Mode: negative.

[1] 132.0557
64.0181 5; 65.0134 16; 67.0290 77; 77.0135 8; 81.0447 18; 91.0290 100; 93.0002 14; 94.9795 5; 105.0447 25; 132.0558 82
Precursor loses HCN to 105.0447. Fragments with one fitting formula: 105.0447 C6H5N2-, 91.0290 C5H3N2-, 64.0181 C4H2N-. No confident formula. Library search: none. RT 3.7 min. CE 35.

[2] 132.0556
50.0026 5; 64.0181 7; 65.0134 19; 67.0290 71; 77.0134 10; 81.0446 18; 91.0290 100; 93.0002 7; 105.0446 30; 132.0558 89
Precursor loses HCN to 105.0446. Fragments with one fitting formula: 105.0446 C6H5N2-, 91.0290 C5H3N2-, 64.0181 C4H2N-. No confident formula. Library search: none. RT 2.9 min. CE 35.

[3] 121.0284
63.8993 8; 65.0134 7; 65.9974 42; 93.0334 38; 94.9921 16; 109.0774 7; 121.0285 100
Precursor loses CO to 93.0334. Fragments with one fitting formula: 93.0334 C6H5O-. No confident formula. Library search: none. RT 2.9 min. CE 35.

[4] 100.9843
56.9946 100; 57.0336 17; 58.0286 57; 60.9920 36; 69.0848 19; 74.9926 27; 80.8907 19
Precursor loses CO2 to 56.9946. No confident formula. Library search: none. RT 3.0 min. CE 35.

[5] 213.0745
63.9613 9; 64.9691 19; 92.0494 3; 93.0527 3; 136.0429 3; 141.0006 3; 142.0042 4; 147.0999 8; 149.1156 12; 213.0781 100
Fragments with one fitting formula: 92.0494 C6H6N-. No confident formula. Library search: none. The spectrum may be mixed. RT 3.2 min. CE 35.

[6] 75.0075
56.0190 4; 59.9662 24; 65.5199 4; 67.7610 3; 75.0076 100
Likely inorganic or metal-containing ion. A better scan would help confirm this. RT 3.6 min. CE 35.

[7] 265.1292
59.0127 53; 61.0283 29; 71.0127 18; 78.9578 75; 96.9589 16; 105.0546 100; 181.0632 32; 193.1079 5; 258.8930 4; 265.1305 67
Fragments with one fitting formula: 105.0546 C4H9O3-, 71.0127 C3H3O2-, 61.0283 C2H5O2-, 59.0127 C2H3O2-. No confident formula. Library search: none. RT 3.4 min. CE 35.

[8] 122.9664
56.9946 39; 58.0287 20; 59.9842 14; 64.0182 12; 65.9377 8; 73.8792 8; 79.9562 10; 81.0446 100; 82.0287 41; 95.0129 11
No confident formula. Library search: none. RT 3.3 min. CE 35.

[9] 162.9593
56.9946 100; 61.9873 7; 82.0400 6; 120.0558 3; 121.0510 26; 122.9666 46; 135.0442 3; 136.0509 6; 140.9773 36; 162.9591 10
No confident formula. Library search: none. RT 3.5 min. CE 35.

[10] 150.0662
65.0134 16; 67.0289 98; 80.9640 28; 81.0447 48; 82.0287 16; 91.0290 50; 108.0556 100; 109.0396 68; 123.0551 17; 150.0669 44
Precursor loses HCN to 123.0551, C2H2O to 108.0556. Fragments with one fitting formula: 123.0551 C6H7N2O-, 109.0396 C5H5N2O-, 108.0556 C5H6N3-, 91.0290 C5H3N2-, 82.0287 C4H4NO-, 81.0447 C4H5N2-, 67.0289 C3H3N2-. No confident formula. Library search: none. RT 3.7 min. CE 35.

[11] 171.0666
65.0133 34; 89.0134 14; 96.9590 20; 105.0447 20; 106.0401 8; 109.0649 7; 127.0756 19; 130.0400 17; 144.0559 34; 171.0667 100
Precursor loses CO2 to 127.0756. Fragments with one fitting formula: 130.0400 C7H4N3-, 127.0756 C7H11O2-, 109.0649 C7H9O-. No confident formula. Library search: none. RT 3.3 min. CE 35.

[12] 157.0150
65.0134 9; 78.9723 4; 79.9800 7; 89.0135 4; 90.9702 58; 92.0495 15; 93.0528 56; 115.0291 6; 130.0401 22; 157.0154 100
Fragments with one fitting formula: 92.0495 C6H6N-. No confident formula. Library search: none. The spectrum may be mixed. RT 3.6 min. CE 35.

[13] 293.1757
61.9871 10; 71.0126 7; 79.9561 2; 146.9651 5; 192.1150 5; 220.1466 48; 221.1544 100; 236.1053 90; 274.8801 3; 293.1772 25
Composition C17H25O4-; not identified further. A better scan would help confirm this. RT 3.6 min. CE 35.

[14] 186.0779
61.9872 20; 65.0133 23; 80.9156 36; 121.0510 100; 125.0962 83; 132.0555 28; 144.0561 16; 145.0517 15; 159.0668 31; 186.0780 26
Tentative composition C9H8N5-. The call may need more than this one scan. RT 3.2 min. CE 35.
Annotated peaks: m/z 186.0780 C9H8N5- (precursor); m/z 159.0668 C8H7N4-; m/z 144.0561 C8H6N3-; m/z 132.0555 C7H6N3-; m/z 121.0510 C5H5N4-; m/z 65.0133 C3HN2-

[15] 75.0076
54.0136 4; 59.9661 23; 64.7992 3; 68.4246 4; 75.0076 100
Likely inorganic or metal-containing ion. A better scan would help confirm this. RT 3.2 min. CE 35.

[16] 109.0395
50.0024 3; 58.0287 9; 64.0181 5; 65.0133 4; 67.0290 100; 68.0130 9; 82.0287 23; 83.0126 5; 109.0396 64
Precursor loses HCN to 82.0287, C2H2O to 67.0290. Fragments with one fitting formula: 82.0287 C4H4NO-, 68.0130 C3H2NO-, 67.0290 C3H3N2-. No confident formula. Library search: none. RT 3.5 min. CE 35.

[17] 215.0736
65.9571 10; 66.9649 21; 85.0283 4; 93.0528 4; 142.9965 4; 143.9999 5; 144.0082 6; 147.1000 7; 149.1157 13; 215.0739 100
Fragments with one fitting formula: 85.0283 C4H5O2-. No confident formula. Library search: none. RT 3.6 min. CE 35.

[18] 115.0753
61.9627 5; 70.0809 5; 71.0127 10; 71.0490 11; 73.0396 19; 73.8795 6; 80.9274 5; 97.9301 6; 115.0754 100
Fragments with one fitting formula: 73.0396 C2H5N2O-, 71.0127 C3H3O2-. No confident formula. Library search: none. RT 3.3 min. CE 35.

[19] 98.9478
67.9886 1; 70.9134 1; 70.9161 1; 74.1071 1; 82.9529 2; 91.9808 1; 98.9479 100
Likely inorganic or metal-containing ion. The spectrum may be mixed. RT 3.0 min. CE 35.

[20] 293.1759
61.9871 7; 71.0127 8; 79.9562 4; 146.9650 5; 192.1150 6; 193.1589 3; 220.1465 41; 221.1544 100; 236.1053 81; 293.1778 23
Composition C17H25O4-; not identified further. A better scan would help confirm this. RT 3.0 min. CE 35.

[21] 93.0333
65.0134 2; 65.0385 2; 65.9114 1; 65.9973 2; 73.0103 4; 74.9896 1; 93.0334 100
Precursor loses CO to 65.0385. Fragments with one fitting formula: 65.0385 C5H5-. No confident formula. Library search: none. RT 3.3 min. CE 35.

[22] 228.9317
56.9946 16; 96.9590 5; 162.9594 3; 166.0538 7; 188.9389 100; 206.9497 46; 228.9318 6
Likely inorganic or metal-containing ion. RT 3.1 min. CE 35.

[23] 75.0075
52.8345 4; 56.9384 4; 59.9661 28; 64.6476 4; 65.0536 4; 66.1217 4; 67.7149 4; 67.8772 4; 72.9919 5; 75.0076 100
Likely inorganic or metal-containing ion. A better scan would help confirm this. RT 3.0 min. CE 35.

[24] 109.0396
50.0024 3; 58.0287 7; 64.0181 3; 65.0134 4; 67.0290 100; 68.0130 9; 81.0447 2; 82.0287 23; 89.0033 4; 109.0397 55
Precursor loses HCN to 82.0287, C2H2O to 67.0290. Fragments with one fitting formula: 82.0287 C4H4NO-, 68.0130 C3H2NO-, 67.0290 C3H3N2-. No confident formula. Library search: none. RT 2.9 min. CE 35.

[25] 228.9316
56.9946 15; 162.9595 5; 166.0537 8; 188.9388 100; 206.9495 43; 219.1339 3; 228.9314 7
Likely inorganic or metal-containing ion. RT 3.7 min. CE 35.

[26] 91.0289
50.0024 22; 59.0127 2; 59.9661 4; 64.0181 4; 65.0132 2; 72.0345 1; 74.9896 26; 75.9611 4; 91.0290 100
Fragments with one fitting formula: 64.0181 C4H2N-. No confident formula. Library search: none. The spectrum may be mixed. RT 3.7 min. CE 35.

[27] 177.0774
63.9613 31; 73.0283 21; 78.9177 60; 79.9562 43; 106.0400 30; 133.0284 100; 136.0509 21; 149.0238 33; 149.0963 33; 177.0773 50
Fragments with one fitting formula: 106.0400 C5H4N3-, 73.0283 C3H5O2-. No confident formula. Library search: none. RT 3.3 min. CE 35.

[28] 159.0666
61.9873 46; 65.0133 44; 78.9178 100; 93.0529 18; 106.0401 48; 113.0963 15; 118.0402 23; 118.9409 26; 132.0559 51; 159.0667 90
Fragments with one fitting formula: 118.0402 C6H4N3-, 106.0401 C5H4N3-. No confident formula. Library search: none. RT 3.1 min. CE 35.

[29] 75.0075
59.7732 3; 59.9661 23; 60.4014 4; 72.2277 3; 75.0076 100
Likely inorganic or metal-containing ion. A better scan would help confirm this. RT 3.4 min. CE 35.

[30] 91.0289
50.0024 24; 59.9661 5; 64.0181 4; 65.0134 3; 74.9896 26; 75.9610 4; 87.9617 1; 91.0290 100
Fragments with one fitting formula: 64.0181 C4H2N-. No confident formula. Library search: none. The spectrum may be mixed. RT 3.3 min. CE 35.

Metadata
Instrument: Q Exactive
Study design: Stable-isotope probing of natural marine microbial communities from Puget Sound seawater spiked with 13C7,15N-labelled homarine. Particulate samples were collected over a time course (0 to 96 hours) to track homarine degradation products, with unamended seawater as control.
Run details: method: HILIC negative mode DDA; setting: Puget Sound seawater, 8 m depth, summer; material: marine particulate matter on filter; treatment: 13C7,15N-labelled homarine; latitude and longitude as deposited: 48.15 N, 123.01 W; time: 6 hours; dose: 90 nM
Data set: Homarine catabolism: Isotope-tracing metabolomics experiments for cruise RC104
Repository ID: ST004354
